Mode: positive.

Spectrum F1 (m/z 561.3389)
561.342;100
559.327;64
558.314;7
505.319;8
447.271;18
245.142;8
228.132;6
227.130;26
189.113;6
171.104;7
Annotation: No confident match or formula. RT 6.7 min.

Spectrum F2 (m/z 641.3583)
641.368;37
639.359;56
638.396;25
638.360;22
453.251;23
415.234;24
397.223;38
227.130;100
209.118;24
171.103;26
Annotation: Not annotated. RT 6.8 min.

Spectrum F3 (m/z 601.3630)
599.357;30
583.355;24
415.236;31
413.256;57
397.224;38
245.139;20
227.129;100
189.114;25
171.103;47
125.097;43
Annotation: Neutral losses: H2O to 583.355. Ranked ion formulas (unconfirmed): C32H49N4O7+ (91% of fragment height); C37H49N2O5+ (96% of fragment height). RT 6.8 min.

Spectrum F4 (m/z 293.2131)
293.213;100 "C18H29O3+ precursor"
165.129;7 "C11H17O+ loss of C7H12O2"
159.118;6 "C12H15+ loss of C6H14O3"
151.113;28 "C10H15O+ loss of C8H14O2"
131.089;8
121.064;8 "C8H9O+ loss of C10H20O2"
119.085;8 "C9H11+ loss of C9H18O3"
95.050;12 "C6H7O+ loss of C12H22O2"
81.070;9 "C6H9+"
79.056;6 "C6H7+"
Annotation: Best ion formula, uncertain: C18H29O3+. RT 6.8 min.

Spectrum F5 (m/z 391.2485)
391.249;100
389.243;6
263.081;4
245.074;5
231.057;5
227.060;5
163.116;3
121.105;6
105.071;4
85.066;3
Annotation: Best ion formula, uncertain: C21H36NaO5+. A better scan would help confirm this. RT 6.9 min.

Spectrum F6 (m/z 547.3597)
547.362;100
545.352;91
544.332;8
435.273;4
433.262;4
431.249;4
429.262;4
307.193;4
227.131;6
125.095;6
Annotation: Best ion formula, uncertain: C30H52NaO7+. A better scan would help confirm this. RT 6.9 min.

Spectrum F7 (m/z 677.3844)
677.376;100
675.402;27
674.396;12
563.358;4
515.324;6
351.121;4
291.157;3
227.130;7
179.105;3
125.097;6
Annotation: No confident match or formula. RT 6.9 min.

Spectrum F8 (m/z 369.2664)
277.217;68 "C18H29O2+ loss of C3H8O3"
165.128;31 "C11H17O+"
161.132;31 "C12H17+"
151.113;100 "C10H15O+"
133.102;30 "C10H13+"
109.103;23 "C8H13+"
107.085;25 "C8H11+"
95.050;30 "C6H7O+"
93.071;21 "C7H9+"
81.035;27 "C5H5O+"
Annotation: Probably MG 18:3;O, C21H36O5, as [M+H]+. RT 6.9 min.

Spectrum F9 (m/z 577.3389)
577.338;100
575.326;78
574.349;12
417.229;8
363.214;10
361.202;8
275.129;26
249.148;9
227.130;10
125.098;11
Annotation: Not annotated. RT 7.0 min.

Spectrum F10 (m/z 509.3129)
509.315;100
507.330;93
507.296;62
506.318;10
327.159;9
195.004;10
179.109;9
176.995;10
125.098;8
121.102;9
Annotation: Fragments with one fitting formula: 125.098 C8H13O+. RT 7.2 min.

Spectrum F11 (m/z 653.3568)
653.355;100 "C32H54NaO12+ precursor"
651.375;18
650.374;7
466.251;6
465.250;24
437.218;11
239.127;6
227.130;6 "C12H19O4+"
211.094;5 "C9H16NaO4+"
125.097;4 "C8H13O+"
Annotation: Best ion formula, uncertain: C32H54NaO12+. This ion alone may not settle the call. RT 7.2 min.

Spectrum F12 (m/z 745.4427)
745.434;88 "C38H65O14+ precursor"
743.441;96
742.422;40
539.327;38 "C29H47O9+"
415.236;51 "C21H35O8+"
397.227;45 "C21H33O7+"
245.139;26 "C12H21O5+"
227.130;100 "C12H19O4+"
189.115;46 "C9H17O4+"
171.102;70 "C9H15O3+"
Annotation: Best ion formula, uncertain: C38H65O14+. RT 7.3 min.

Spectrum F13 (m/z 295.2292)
165.129;67 "C11H17O+ loss of C7H14O2"
151.113;100 "C10H15O+ loss of C8H16O2"
147.118;36 "C11H15+ loss of C7H16O3"
107.086;41 "C8H11+ loss of C10H20O3"
105.070;46 "C8H9+ loss of C10H22O3"
95.086;36 "C7H11+"
95.050;64 "C6H7O+"
91.055;36 "C7H7+"
81.070;52 "C6H9+"
81.035;89 "C5H5O+"
Annotation: A weak lead: FA 18:3;O, C18H30O3, [M+H]+. RT 7.4 min.

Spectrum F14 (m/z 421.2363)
421.235;100 "C18H39NaO7P+ precursor"
419.275;12
419.249;10
419.182;20
369.196;10
365.137;14
322.149;10
321.145;67 "C12H27NaO6P+ loss of C6H12O"
221.058;23
146.982;41 "C2H5NaO4P+"
Annotation: Tentatively Tri(butoxyethyl)phosphate, CCCCOCCOP(=O)(OCCOCCCC)OCCOCCCC (C18H39O7P, [M+Na]+). Class: Organic phosphoric acids and derivatives. RT 7.4 min.
Structure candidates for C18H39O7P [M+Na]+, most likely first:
- Tri(butoxyethyl)phosphate, CCCCOCCOP(=O)(OCCOCCCC)OCCOCCCC (0.60)
- not listed (0.40)

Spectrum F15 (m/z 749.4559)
749.453;100 "C41H65O12+ precursor"
747.440;7
746.442;3
683.406;1 "C36H59O12+ loss of C5H6"
625.328;1 "C32H49O12+ loss of C9H16"
291.235;1 "C19H31O2+"
227.129;2 "C12H19O4+"
177.115;2
133.087;2
89.059;1
Annotation: Best ion formula, uncertain: C41H65O12+. A better scan would help confirm this. RT 7.5 min.

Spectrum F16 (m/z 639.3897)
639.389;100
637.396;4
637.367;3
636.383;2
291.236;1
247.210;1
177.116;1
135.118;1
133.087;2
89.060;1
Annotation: Fragments with one fitting formula: 135.118 C10H15+, 89.060 C4H9O2+. RT 7.5 min.

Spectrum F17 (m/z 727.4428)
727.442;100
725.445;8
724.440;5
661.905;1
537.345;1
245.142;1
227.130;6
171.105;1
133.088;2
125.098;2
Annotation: No confident match or formula. RT 7.5 min.

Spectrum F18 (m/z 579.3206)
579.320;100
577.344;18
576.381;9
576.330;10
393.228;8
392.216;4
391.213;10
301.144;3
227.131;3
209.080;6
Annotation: Unassigned. RT 7.5 min.

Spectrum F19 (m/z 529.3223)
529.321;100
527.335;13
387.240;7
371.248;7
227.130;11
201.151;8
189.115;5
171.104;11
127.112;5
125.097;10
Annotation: Unassigned. RT 7.6 min.

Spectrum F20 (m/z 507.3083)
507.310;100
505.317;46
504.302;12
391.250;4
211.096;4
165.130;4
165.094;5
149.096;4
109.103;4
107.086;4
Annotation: Fragments with one fitting formula: 109.103 C8H13+. RT 7.6 min.

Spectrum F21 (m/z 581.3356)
581.335;100
579.330;8
437.219;13 "C21H34NaO8+ loss of C8H16O2"
394.231;6
393.229;24
371.245;6
227.130;7 "C12H19O4+"
211.096;12
171.104;4 "C9H15O3+"
125.097;4 "C8H13O+"
Annotation: Best ion formula, uncertain: C29H50NaO10+. RT 7.6 min.

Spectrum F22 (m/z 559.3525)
541.340;16 "C29H49O9+ loss of H2O"
415.235;29 "C21H35O8+ loss of C8H16O2"
397.225;30 "C21H33O7+ loss of C8H18O3"
372.250;12
371.246;59 "C20H35O6+ loss of C9H16O4"
227.130;100 "C12H19O4+"
189.113;32 "C9H17O4+"
171.103;52 "C9H15O3+"
127.113;12 "C8H15O+"
125.097;48 "C8H13O+"
Annotation: Best ion formula, uncertain: C29H51O10+. RT 7.6 min.

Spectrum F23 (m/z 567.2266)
567.225;100 "C29H36NaO10+ precursor"
565.370;19
564.363;11
563.863;3
446.191;4
445.189;11
348.120;2
347.114;18
233.081;5
123.081;1 "C8H11O+"
Annotation: Likely formula C29H36O10 ([M+Na]+, ion C29H36NaO10+). A better scan would help confirm this. RT 7.6 min.

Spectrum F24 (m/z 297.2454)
184.143;10
183.139;100 "C11H19O2+ loss of C7H14O"
169.159;20 "C11H21O+ loss of C7H12O2"
169.124;20 "C10H17O2+ loss of C8H16O"
113.059;10 "C6H9O2+ loss of C12H24O"
109.102;19 "C8H13+ loss of C10H20O3"
95.086;22 "C7H11+"
93.071;13 "C7H9+"
91.055;10 "C7H7+"
81.071;26 "C6H9+"
Annotation: Best ion formula, uncertain: C18H33O3+. RT 7.6 min.

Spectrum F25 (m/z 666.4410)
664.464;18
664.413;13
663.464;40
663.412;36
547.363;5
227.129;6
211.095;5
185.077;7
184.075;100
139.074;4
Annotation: A weak lead: PC 25:1;O2, C33H64NO10P, [M+H]+. RT 7.7 min.

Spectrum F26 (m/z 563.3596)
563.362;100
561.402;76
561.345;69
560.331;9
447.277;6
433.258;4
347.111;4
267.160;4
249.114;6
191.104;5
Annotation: Best ion formula, uncertain: C30H52NaO8+. Much of the strong signal is not assigned to this ion. RT 7.7 min.

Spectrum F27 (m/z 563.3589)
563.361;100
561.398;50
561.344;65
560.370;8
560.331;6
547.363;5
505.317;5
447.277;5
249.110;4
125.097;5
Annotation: Best ion formula, uncertain: C30H52NaO8+. RT 7.7 min.

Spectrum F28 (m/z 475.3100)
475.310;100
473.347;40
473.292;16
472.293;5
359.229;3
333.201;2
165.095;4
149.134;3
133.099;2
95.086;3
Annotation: Fragments with one fitting formula: 149.134 C11H17+. RT 7.7 min.

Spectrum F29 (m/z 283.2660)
149.134;46 "C11H17+ loss of C7H18O2"
135.118;100 "C10H15+ loss of C8H20O2"
121.103;82 "C9H13+ loss of C9H22O2"
107.087;83 "C8H11+ loss of C10H24O2"
97.102;57 "C7H13+ loss of C11H22O2"
97.066;51 "C6H9O+ loss of C12H26O"
95.087;80 "C7H11+ loss of C11H24O2"
93.071;82 "C7H9+ loss of C11H26O2"
83.086;60 "C6H11+"
69.071;46 "C5H9+"
Annotation: Likely formula C18H34O2 ([M+H]+, ion C18H35O2+). Class: Fatty Acyls. RT 7.7 min.

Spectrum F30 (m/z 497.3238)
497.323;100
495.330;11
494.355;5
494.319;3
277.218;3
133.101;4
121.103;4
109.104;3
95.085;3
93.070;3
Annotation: Fragments with one fitting formula: 121.103 C9H13+. RT 7.9 min.

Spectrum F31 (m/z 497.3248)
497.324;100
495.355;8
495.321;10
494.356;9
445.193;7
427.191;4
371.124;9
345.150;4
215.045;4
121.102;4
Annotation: Not annotated. RT 8.0 min.

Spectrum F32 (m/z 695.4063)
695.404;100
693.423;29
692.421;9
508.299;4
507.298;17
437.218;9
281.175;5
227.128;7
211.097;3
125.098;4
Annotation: Fragments with one fitting formula: 125.098 C8H13O+. RT 8.0 min.

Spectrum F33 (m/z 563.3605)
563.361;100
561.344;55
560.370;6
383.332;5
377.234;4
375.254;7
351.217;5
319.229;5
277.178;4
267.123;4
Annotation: Best ion formula, uncertain: C30H52NaO8+. A better scan would help confirm this. RT 8.0 min.

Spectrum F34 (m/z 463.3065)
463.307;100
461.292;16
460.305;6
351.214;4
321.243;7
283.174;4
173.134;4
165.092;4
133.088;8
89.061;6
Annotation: Fragments with one fitting formula: 89.061 C4H9O2+. RT 8.0 min.

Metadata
Source: Homo sapiens
MS platform: maXis
Study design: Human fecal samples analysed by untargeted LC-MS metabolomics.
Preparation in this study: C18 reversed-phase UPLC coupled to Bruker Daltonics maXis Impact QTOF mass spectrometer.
Method: C18 reversed-phase UPLC, Bruker maXis Impact QTOF
Material: feces
Title: ONR - Human- QTOF
